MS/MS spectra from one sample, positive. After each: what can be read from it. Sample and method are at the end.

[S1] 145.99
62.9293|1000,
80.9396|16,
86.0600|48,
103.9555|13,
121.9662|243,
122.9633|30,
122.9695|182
Likely inorganic or metal-containing ion. Eluted at 8.7 min.

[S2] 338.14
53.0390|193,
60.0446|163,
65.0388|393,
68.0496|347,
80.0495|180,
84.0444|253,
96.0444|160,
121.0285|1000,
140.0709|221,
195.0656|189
Small ions: 140.0709 C7H10NO2+, 96.0444 C5H6NO+, 84.0444 C4H6NO+, 80.0495 C5H6N+, 68.0496 C4H6N+, 65.0388 C5H5+, 60.0446 C2H6NO+, 53.0390 C4H5+. Commonly read as 84.0444 (glutamate or glutamine fragment), though other structures fit. Formula: undetermined. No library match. Eluted at 8.7 min.

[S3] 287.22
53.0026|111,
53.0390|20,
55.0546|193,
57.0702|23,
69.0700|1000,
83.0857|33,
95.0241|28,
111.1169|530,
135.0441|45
Small ions: 111.1169 C8H15+, 69.0700 C5H9+, 55.0546 C4H7+. Formula: undetermined. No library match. Eluted at 8.7 min.

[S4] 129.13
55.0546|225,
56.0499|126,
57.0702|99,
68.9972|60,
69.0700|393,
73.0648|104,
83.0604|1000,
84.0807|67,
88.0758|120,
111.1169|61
Formula: undetermined. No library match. Eluted at 8.7 min.

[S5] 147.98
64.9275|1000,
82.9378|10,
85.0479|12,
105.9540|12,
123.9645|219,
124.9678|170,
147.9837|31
Likely inorganic or metal-containing ion. Eluted at 8.7 min.

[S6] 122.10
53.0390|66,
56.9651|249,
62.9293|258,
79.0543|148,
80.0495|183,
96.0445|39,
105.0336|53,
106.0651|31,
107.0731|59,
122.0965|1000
Formula: undetermined. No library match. Eluted at 8.7 min.

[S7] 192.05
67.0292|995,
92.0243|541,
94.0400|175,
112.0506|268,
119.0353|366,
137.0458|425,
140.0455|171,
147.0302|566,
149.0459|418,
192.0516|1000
Small ions: 149.0459 C6H5N4O+, 140.0455 C5H6N3O2+, 137.0458 C5H5N4O+, 119.0353 C5H3N4+, 112.0506 C4H6N3O+, 94.0400 C4H4N3+, 92.0243 C4H2N3+, 67.0292 C3H3N2+. Formula: undetermined. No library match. Eluted at 8.7 min.

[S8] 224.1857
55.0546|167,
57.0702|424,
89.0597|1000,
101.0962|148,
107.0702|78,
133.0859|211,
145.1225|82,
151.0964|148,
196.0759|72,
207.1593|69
Small ions: 151.0964 C6H15O4+, 107.0702 C4H11O3+. Formula: undetermined. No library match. Eluted at 8.8 min.

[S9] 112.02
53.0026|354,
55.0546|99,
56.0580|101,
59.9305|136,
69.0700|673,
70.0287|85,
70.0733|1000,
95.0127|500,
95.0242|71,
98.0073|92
Formula: undetermined. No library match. Eluted at 8.8 min.

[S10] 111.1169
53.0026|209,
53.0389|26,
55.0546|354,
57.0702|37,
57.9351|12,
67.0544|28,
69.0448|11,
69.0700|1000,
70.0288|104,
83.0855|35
Small ions: 69.0700 C5H9+, 55.0546 C4H7+. Formula: undetermined. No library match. Eluted at 8.8 min.

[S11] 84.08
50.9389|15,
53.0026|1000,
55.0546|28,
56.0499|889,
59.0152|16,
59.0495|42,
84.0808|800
Small ions: 56.0499 C3H6N+. Formula: undetermined. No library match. Eluted at 8.9 min.

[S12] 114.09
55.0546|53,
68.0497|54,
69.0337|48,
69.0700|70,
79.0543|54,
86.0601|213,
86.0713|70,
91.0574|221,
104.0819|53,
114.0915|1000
Small ions: 86.0713 C3H8N3+, 86.0601 C4H8NO+, 69.0700 C5H9+, 69.0337 C4H5O+, 68.0497 C4H6N+, 55.0546 C4H7+. Formula: undetermined. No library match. Eluted at 8.9 min.

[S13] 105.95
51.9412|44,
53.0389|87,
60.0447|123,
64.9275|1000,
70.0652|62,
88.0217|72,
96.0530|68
Formula: undetermined. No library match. Eluted at 9.0 min.

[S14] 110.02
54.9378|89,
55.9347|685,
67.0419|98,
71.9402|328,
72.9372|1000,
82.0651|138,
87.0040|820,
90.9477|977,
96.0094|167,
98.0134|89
Likely inorganic or metal-containing ion. Eluted at 9.0 min.

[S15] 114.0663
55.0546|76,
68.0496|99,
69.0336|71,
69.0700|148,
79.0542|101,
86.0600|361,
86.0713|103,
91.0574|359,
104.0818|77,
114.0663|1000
Small ions: 86.0713 C3H8N3+, 86.0600 C4H8NO+, 69.0700 C5H9+, 69.0336 C4H5O+, 68.0496 C4H6N+, 55.0546 C4H7+. Formula: undetermined. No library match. Eluted at 9.0 min.

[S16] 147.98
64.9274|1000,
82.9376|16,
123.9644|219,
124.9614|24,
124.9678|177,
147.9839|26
Likely inorganic or metal-containing ion. Eluted at 9.1 min.

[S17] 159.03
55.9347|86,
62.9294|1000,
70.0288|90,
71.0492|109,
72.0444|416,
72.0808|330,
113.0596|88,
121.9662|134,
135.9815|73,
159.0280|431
Small ions: 72.0444 C3H6NO+, 71.0492 C4H7O+, 70.0288 C3H4NO+. Formula: undetermined. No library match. Eluted at 9.1 min.

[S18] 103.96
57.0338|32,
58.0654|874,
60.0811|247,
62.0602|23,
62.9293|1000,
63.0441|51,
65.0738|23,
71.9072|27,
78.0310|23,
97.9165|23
Formula: undetermined. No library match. Eluted at 9.1 min.

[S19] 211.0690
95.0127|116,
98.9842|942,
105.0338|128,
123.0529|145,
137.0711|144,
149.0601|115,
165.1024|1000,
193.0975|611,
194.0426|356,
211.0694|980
Formula: undetermined. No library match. Eluted at 9.2 min.

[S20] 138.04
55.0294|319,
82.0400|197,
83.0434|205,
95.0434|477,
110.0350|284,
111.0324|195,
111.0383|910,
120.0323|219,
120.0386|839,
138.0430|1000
Small ions: 110.0350 C4H4N3O+, 82.0400 C3H4N3+, 55.0294 C2H3N2+. Formula: undetermined. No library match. Eluted at 9.2 min.

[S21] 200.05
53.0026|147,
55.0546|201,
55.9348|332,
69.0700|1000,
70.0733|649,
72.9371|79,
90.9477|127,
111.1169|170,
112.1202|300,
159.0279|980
Small ions: 69.0700 C5H9+, 55.0546 C4H7+. Formula: undetermined. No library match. Eluted at 9.2 min.

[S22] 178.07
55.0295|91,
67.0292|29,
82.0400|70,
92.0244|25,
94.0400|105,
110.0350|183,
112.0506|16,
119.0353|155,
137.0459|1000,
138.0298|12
Small ions: 110.0350 C4H4N3O+, 94.0400 C4H4N3+, 82.0400 C3H4N3+, 55.0295 C2H3N2+. Formula: undetermined. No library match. Eluted at 9.2 min.

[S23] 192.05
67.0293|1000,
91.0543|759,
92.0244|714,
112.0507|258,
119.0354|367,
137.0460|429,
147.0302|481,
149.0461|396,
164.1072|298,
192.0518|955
Small ions: 149.0461 C6H5N4O+, 137.0460 C5H5N4O+, 119.0354 C5H3N4+, 112.0507 C4H6N3O+, 92.0244 C4H2N3+, 67.0293 C3H3N2+. Formula: undetermined. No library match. Eluted at 9.3 min.

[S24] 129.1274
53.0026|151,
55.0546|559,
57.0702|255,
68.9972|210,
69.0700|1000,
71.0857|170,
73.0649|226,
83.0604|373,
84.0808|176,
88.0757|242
Small ions: 84.0808 C5H10N+, 73.0649 C4H9O+, 71.0857 C5H11+, 69.0700 C5H9+, 57.0702 C4H9+, 55.0546 C4H7+. Commonly read as 84.0808 (lysine or pipecolate immonium), though other structures fit. Formula: undetermined. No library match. Eluted at 9.3 min.

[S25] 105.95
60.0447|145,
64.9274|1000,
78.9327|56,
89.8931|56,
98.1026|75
Likely inorganic or metal-containing ion. Eluted at 9.3 min.

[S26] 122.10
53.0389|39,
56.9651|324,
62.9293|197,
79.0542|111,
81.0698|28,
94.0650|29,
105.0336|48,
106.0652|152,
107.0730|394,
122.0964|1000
Formula: undetermined. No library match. Eluted at 9.3 min.

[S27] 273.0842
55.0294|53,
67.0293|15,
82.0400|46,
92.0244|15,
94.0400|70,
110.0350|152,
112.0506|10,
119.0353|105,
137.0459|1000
The ion at 137.0459 would be the monomer if this is a proton-bound dimer. Small ions: 137.0459 C5H5N4O+, 119.0353 C5H3N4+, 110.0350 C4H4N3O+, 94.0400 C4H4N3+, 55.0294 C2H3N2+. Formula: undetermined. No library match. Eluted at 9.4 min.

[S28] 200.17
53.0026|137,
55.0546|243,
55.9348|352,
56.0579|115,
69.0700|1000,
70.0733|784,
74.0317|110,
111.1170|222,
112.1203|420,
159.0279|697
Formula: undetermined. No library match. Eluted at 9.4 min.

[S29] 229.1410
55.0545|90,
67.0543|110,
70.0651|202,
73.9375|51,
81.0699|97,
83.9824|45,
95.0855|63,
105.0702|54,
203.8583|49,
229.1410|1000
Small ions: 70.0651 C4H8N+. Commonly read as 70.0651 (proline immonium), though other structures fit. Formula: undetermined. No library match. Eluted at 9.4 min.

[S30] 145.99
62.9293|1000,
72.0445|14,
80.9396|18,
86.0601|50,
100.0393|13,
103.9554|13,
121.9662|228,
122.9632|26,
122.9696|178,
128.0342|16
Likely inorganic or metal-containing ion. Eluted at 9.4 min.

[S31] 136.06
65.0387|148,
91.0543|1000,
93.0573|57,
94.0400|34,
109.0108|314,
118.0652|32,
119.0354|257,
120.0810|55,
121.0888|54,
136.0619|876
Small ions: 119.0354 C5H3N4+. Formula: undetermined. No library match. Eluted at 9.4 min.

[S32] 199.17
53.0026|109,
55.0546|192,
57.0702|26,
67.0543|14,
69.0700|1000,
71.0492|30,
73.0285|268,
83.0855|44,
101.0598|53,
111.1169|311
Small ions: 111.1169 C8H15+, 101.0598 C5H9O2+, 73.0285 C3H5O2+, 69.0700 C5H9+, 55.0546 C4H7+. Formula: undetermined. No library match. Eluted at 9.6 min.

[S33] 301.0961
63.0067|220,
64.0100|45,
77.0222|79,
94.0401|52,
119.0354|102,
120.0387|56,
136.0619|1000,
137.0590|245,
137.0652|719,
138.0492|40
Small ions: 136.0619 C5H6N5+, 119.0354 C5H3N4+, 94.0401 C4H4N3+. Commonly read as 136.0619 (protonated adenine), though other structures fit. Formula: undetermined. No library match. Eluted at 9.6 min.

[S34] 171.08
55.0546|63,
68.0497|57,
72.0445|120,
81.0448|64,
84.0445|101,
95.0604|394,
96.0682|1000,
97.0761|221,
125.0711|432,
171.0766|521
Small ions: 55.0546 C4H7+. Formula: undetermined. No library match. Eluted at 9.7 min.

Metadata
MS platform: Q Exactive
Method: MS/MS fragmentation, positive mode
Material: metabolite standard mixture 2 (amino acids, organic acids, sugars, lactones, carnitine, choline)
Run type: standard
Dataset: Glasgow Polyomics Metabolite Standards (mainly amino acid, sugar, nucleotide, and TCA cycle metabolism) measured with pHILIC and HILIC gradients
Keywords: Metabolite Standards, Reference Compounds, Amino acids, Sugars, TCA cycle intermediates, pHILIC
